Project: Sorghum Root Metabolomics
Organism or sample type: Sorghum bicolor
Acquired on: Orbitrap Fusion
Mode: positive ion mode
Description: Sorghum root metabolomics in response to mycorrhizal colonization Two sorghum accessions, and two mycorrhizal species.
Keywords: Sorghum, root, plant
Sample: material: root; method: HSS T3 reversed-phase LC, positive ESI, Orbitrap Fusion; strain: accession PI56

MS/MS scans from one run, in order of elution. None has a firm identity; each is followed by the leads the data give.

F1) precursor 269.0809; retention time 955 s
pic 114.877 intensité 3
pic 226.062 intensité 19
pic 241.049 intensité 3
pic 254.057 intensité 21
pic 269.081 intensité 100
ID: Ion C16H13O4+, likely [M+H]+ of C16H12O4; structure open. Confidence 0.89.
Structure candidates for C16H12O4 [M+H]+, most likely first: Trigraecum, COc1cc2c(=O)cc(-c3ccccc3)oc2cc1O (0.35); Tectochrysin, COc1cc(O)c2c(=O)cc(-c3ccccc3)oc2c1 (0.04); 2-(5-hydroxy-2-methoxyphenyl)chromen-4-one, COc1ccc(O)cc1-c1cc(=O)c2ccccc2o1 (0.04); other (0.57)
Annotated peaks: 269.081 C16H13O4+ (precursor); 254.057 C15H10O4+•; 241.049 C14H9O4+ (C2H4 lost); 226.062 C14H10O3+•

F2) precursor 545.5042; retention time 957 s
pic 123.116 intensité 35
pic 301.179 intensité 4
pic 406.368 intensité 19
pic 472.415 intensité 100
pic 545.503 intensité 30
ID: Formula candidates: C35H65N2O2+ 0.89. If right, neutral C35H64N2O2, [M+H]+. Assuming C35H65N2O2+: peaks explained: 472.415 C31H54NO2+, 406.368 C26H48NO2+, 123.116 C9H15+.

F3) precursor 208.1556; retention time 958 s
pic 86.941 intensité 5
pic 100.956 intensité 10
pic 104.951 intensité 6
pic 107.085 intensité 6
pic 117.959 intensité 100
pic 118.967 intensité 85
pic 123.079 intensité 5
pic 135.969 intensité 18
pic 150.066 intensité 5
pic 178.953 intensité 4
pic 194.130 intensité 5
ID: Likely inorganic or metal-containing ion. Confidence 0.80.

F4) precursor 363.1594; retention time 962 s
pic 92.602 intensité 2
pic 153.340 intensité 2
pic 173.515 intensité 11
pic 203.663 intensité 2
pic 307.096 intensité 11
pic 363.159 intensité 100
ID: Tentative composition C23H23O4+. This scan alone may not settle the call.

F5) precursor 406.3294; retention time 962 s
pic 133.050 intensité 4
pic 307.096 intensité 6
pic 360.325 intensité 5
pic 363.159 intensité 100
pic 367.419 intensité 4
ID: The ion is C23H45NNaO3+. Another ion of the same compound would help confirm this. Much of the strong signal is not assigned to this ion.

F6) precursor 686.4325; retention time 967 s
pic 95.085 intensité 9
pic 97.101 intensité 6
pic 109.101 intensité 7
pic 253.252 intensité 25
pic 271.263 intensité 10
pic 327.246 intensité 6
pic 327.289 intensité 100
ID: Tentative composition C32H64NO14+.
Annotated peaks: 327.289 C20H39O3+; 271.263 C17H35O2+; 253.252 C17H33O+; 109.101 C8H13+; 97.101 C7H13+; 95.085 C7H11+

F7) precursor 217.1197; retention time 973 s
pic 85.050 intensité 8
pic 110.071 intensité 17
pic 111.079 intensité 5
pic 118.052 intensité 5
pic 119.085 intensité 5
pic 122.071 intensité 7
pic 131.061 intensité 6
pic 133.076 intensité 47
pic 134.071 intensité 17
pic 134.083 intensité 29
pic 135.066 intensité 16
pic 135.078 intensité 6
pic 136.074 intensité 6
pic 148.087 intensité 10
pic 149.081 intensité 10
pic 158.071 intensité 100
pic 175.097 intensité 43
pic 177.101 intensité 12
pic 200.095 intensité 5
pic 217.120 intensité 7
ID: Ion C10H13N6+, likely [M+H]+ of C10H12N6; structure open. Confidence 0.75.
Annotated peaks: 217.120 C10H13N6+ (precursor); 175.097 C9H11N4+ (CH2N2 lost); 158.071 C9H8N3+ (CH5N3 lost); 149.081 C7H9N4+ (C3H4N2 lost); 148.087 C8H10N3+ (C2H3N3 lost); 135.066 C6H7N4+ (C4H6N2 lost); 134.083 C8H10N2+•; 134.071 C7H8N3+ (C3H5N3 lost); 133.076 C8H9N2+ (C2H4N4 lost); 131.061 C8H7N2+ (C2H6N4 lost); 122.071 C6H8N3+ (C4H5N3 lost); 110.071 C5H8N3+ (C5H5N3 lost)

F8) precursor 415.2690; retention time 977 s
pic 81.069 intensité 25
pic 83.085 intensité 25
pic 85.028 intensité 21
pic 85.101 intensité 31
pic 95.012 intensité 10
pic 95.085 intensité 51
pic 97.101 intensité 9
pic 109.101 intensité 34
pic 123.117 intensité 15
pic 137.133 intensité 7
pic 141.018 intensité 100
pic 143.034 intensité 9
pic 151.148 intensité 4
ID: Likely Ascorbyl palmitate, CCCCCCCCCCCCCCCC(=O)OCC(O)C1OC(=O)C(O)=C1O or a close isomer (C22H38O7, [M+H]+). Likely class: Fatty Acyls. Confidence 0.72.
Structure candidates for C22H38O7 [M+H]+, most likely first: Ascorbyl palmitate, CCCCCCCCCCCCCCCC(=O)OCC(O)C1OC(=O)C(O)=C1O (0.72); CCCCCCCCCCCCCCCC(=O)OC1=C(O)C(=O)OC1C(O)CO (0.09); CCCCCCCCCCCCCCCC(=O)OC(CO)C1OC(=O)C(O)=C1O (0.09); other (0.10)
Annotated peaks: 151.148 C11H19+; 143.034 C6H7O4+; 141.018 C6H5O4+; 137.133 C10H17+; 123.117 C9H15+; 109.101 C8H13+; 97.101 C7H13+; 95.085 C7H11+; 95.012 C5H3O2+; 85.101 C6H13+; 85.028 C4H5O2+; 83.085 C6H11+; 81.069 C6H9+

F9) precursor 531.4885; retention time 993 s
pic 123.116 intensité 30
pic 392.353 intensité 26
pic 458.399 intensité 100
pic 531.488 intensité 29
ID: Formula candidates: C34H63N2O2+ 0.73. If right, neutral C34H62N2O2, [M+H]+. Assuming C34H63N2O2+: fragments: 458.399 C30H52NO2+, 123.116 C9H15+.

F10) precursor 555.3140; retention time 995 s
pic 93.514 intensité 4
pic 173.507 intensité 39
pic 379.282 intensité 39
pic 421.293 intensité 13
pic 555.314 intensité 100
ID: Tentative composition C27H48NaO10+. Confidence 0.76.
Annotated peaks: 555.314 C27H48NaO10+ (precursor); 421.293 C25H41O5+ (C2H7NaO5 lost); 379.282 C23H39O4+ (C4H9NaO6 lost)

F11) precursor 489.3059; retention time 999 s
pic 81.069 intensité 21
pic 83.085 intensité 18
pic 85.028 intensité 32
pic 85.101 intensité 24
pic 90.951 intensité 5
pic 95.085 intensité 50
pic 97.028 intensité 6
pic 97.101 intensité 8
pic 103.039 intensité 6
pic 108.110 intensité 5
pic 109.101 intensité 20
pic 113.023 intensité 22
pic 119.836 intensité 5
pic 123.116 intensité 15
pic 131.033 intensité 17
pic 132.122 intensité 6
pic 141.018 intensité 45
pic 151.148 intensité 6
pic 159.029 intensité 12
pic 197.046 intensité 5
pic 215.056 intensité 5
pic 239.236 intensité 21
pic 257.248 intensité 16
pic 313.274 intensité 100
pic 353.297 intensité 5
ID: Tentative composition C25H45O9+. Confidence 0.74.
Structure candidates, most likely first: CCCCCCCCCCCCCCCC(=O)OCC(O)COC1OC(C(=O)O)C(O)C(O)C1O as [M+H-H2O]+ (in silico) (0.12); CCCCCCCCCCCCCCCC(=O)OCC(O)C1OC(=O)C(OCC(O)CO)=C1O as [M+H]+ (0.05); other (0.83)
Annotated peaks: 313.274 C19H37O3+ (C6H8O6 lost); 239.236 C16H31O+; 159.029 C6H7O5+; 151.148 C11H19+; 141.018 C6H5O4+; 131.033 C5H7O4+; 123.116 C9H15+; 113.023 C5H5O3+; 109.101 C8H13+; 103.039 C4H7O3+; 97.101 C7H13+; 97.028 C5H5O2+; 95.085 C7H11+; 85.101 C6H13+; 85.028 C4H5O2+; 83.085 C6H11+; 81.069 C6H9+

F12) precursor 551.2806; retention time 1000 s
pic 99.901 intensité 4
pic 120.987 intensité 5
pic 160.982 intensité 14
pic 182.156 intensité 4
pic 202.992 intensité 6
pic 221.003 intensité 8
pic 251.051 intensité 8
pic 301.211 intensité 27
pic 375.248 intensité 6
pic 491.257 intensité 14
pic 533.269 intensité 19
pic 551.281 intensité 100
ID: Losses from the precursor: H2O to 533.269, C2H4O2 to 491.257, C6H8O6 to 375.248.

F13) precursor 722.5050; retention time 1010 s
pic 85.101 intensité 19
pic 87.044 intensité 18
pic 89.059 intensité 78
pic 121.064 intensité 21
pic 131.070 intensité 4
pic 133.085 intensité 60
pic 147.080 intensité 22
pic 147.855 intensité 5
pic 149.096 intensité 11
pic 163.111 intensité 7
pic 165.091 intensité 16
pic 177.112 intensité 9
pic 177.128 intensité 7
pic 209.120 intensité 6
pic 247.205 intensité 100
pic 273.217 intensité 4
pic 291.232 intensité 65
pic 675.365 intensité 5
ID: [M+NH4]+ of C37H68O12; a weak lead is CCCCCCCCCc1ccc(OCCOCCOCCOCCOCCOCCOCCOCCOCCOCCOCCO)cc1 or something close to it. Likely class: Phenol ethers. Confidence 0.52.
Structure candidates for C37H68O12 [M+NH4]+, most likely first: CCCCCCCCCc1ccc(OCCOCCOCCOCCOCCOCCOCCOCCOCCOCCOCCO)cc1 (0.37); CCCCCCC(C)(C)c1ccc(OCCOCCOCCOCCOCCOCCOCCOCCOCCOCCOCCO)cc1 (0.11); CCC(C)CCC(CC)c1ccc(OCCOCCOCCOCCOCCOCCOCCOCCOCCOCCOCCO)cc1 (0.06); other (0.46)
Annotated peaks: 291.232 C19H31O2+; 247.205 C17H27O+; 177.112 C8H17O4+; 165.091 C10H13O2+; 163.111 C11H15O+; 149.096 C10H13O+; 147.080 C10H11O+; 133.085 C6H13O3+; 131.070 C6H11O3+; 121.064 C8H9O+; 89.059 C4H9O2+; 87.044 C4H7O2+; 85.101 C6H13+

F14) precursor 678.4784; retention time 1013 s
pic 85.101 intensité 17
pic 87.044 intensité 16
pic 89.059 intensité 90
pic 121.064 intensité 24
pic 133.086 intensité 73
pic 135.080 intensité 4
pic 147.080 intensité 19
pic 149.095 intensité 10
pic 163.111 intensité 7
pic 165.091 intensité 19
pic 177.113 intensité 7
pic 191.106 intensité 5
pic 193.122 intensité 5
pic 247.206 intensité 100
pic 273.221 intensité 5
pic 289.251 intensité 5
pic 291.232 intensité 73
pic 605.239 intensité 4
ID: [M+NH4]+ of C35H64O11; a weak lead is CCCCCCCCCc1ccc(OCCOCCOCCOCCOCCOCCOCCOCCOCCOCCO)cc1 or something close to it. Confidence 0.52.
Structure candidates for C35H64O11 [M+NH4]+, most likely first: CCCCCCCCCc1ccc(OCCOCCOCCOCCOCCOCCOCCOCCOCCOCCO)cc1 (0.17); CCCCCCC(C)(C)c1ccc(OCCOCCOCCOCCOCCOCCOCCOCCOCCOCCO)cc1 (0.14); CC(C)CC(C)CC(C)c1ccc(OCCOCCOCCOCCOCCOCCOCCOCCOCCOCCO)cc1 (0.06); other (0.63)
Annotated peaks: 291.232 C19H31O2+; 273.221 C19H29O+; 247.206 C17H27O+; 193.122 C12H17O2+; 191.106 C12H15O2+; 165.091 C10H13O2+; 163.111 C11H15O+; 149.095 C10H13O+; 147.080 C10H11O+; 135.080 C9H11O+; 133.086 C6H13O3+; 121.064 C8H9O+; 89.059 C4H9O2+; 87.044 C4H7O2+; 85.101 C6H13+

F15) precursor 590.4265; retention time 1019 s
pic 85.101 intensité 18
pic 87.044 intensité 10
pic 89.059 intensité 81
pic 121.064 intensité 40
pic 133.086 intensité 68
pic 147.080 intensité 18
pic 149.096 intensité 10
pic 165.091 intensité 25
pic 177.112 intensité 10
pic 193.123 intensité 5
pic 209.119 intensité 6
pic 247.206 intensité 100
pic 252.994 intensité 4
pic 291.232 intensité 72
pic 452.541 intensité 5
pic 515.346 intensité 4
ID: [M+NH4]+ of C31H56O9; a weak lead is CCCCCCCCCc1ccc(OCCOCCOCCOCCOCCOCCOCCOCCO)cc1 or something close to it. Confidence 0.52.
Structure candidates for C31H56O9 [M+NH4]+, most likely first: CCCCCCCCCc1ccc(OCCOCCOCCOCCOCCOCCOCCOCCO)cc1 (0.30); CCCCCCC(C)(C)c1ccc(OCCOCCOCCOCCOCCOCCOCCOCCO)cc1 (0.20); other (0.50)
Annotated peaks: 291.232 C19H31O2+; 247.206 C17H27O+; 193.123 C12H17O2+; 165.091 C10H13O2+; 149.096 C10H13O+; 147.080 C10H11O+; 121.064 C8H9O+; 87.044 C4H7O2+; 85.101 C6H13+

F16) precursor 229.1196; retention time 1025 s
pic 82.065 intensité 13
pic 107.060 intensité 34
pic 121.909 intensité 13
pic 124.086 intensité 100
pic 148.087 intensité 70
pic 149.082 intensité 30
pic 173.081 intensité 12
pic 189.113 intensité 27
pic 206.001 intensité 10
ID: Tentative composition C11H13N6+. Confidence 0.50.
Structure candidates for C11H12N6 [M+H]+, most likely first: Cc1cc(C)nc(Nc2c(C#N)cnn2C)n1 (0.07); Cc1cc(C)nc(-n2nc(C)c(C#N)c2N)n1 (0.04); other (0.89)
Annotated peaks: 189.113 C10H13N4+ (CN2 lost); 173.081 C9H9N4+ (C2H4N2 lost); 149.082 C7H9N4+ (C4H4N2 lost); 148.087 C8H10N3+ (C3H3N3 lost); 124.086 C6H10N3+ (C5H3N3 lost); 107.060 C6H7N2+ (C5H6N4 lost); 82.065 C5H8N+ (C6H5N5 lost)

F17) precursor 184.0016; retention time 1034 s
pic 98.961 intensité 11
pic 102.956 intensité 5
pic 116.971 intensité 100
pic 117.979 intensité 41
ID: Likely inorganic or metal-containing ion. Confidence 0.80.

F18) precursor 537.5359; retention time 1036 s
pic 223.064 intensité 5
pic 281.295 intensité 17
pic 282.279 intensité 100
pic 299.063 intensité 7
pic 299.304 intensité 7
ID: Likely N-[2-(hexadecanoylamino)ethyl]hexadecanamide, CCCCCCCCCCCCCCCC(=O)NCCNC(=O)CCCCCCCCCCCCCCC or a close isomer (C34H68N2O2, [M+H]+). Likely class: Fatty Acyls. Confidence 0.73.
Structure candidates for C34H68N2O2 [M+H]+, most likely first: N-[2-(hexadecanoylamino)ethyl]hexadecanamide, CCCCCCCCCCCCCCCC(=O)NCCNC(=O)CCCCCCCCCCCCCCC (0.73); 2-hexyl-N-[2-(2-hexyldecanoylamino)ethyl]decanamide, CCCCCCCCC(CCCCCC)C(=O)NCCNC(=O)C(CCCCCC)CCCCCCCC (0.04); other (0.23)
Annotated peaks: 299.304 C18H39N2O+; 282.279 C18H36NO+; 281.295 C18H37N2+
